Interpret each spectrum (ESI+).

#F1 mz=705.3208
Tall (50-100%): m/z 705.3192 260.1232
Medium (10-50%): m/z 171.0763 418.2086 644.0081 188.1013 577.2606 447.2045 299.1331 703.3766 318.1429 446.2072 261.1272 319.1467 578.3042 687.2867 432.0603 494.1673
No formula scored well. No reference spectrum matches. RT = 188 s

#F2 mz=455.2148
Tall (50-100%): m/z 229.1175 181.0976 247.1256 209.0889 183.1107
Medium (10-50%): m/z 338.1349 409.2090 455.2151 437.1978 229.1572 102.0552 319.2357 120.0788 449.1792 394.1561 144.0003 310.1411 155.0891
Neutral losses: H2O to 437.1978, CH2O2 to 409.2090. Fragments with one fitting formula: 102.0552 C4H8NO2+. Candidate ion formulas, none certain: C20H31N4O8+, score 0.12. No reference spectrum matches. RT = 190 s

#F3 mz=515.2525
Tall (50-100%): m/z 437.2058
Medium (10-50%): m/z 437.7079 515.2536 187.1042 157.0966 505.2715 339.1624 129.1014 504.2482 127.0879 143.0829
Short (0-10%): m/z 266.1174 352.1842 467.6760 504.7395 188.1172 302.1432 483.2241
Neutral losses: C6H6 to 437.2058. Fragments with one fitting formula: 127.0879 C6H11N2O+. No formula scored well. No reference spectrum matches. RT = 193 s

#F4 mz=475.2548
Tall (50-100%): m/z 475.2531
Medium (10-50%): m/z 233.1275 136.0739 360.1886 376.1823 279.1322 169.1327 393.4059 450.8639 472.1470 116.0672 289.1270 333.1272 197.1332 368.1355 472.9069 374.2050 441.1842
Likely formula C24H34N4O6 ([M+H]+, ion C24H35N4O6+). A better scan would help confirm this. (p = 0.76). RT = 195 s.
Ranked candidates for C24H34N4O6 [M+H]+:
  0.14 CC(C)C(N)C(=O)N1CCCC1C(=O)NC(Cc1ccc(O)cc1)C(=O)N1CCCC1C(=O)O (in silico)
  0.86 something else

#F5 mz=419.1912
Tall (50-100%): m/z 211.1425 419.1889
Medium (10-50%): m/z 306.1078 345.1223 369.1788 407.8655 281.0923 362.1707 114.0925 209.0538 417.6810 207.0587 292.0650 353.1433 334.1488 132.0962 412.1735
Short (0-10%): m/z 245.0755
Tentative composition C18H28N4NaO6+. Another ion of the same compound would help confirm this. (p = 0.72). RT = 197 s

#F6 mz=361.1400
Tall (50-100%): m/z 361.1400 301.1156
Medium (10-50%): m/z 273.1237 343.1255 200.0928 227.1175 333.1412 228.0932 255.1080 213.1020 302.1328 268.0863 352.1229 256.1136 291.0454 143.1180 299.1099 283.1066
Neutral losses: H2O to 343.1255, CO to 333.1412, C2H4O2 to 301.1156. Tentative composition C18H21N2O6+. A better scan would help confirm this. (p = 0.74). RT = 229 s

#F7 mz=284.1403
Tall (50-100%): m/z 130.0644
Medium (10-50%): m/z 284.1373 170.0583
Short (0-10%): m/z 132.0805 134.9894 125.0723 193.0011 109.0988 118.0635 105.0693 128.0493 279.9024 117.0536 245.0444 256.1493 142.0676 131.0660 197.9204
[M+H]+ of C16H17N3O2; a weak lead is cyclo(L-Trp-L-Pro), O=C1NC(Cc2c[nH]c3ccccc23)C(=O)N2CCCC12 or something close to it. (p = 0.57). RT = 242 s.
Ranked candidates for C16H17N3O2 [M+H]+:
  0.57 cyclo(L-Trp-L-Pro), O=C1NC(Cc2c[nH]c3ccccc23)C(=O)N2CCCC12
  0.05 CC=C1NC(=O)C(Cc2c[nH]c3ccccc23)N(C)C1=O
  0.03 O=C1NC(Cc2cc3ccccc3[nH]2)C(=O)N2CCCC12
  0.35 something else

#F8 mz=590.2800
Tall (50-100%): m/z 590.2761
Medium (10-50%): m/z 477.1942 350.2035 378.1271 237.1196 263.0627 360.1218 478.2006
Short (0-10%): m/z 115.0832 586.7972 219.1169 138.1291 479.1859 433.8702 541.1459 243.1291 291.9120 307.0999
Tentative composition C26H41N5NaO9+. Another ion of the same compound would help confirm this. (p = 0.82). RT = 245 s

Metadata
Organism: Streptococcus vestibularis
Instrument: maXis
Material: biofilm extract
Data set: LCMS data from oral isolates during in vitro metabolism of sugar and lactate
Tags: oral bacteria
MassIVE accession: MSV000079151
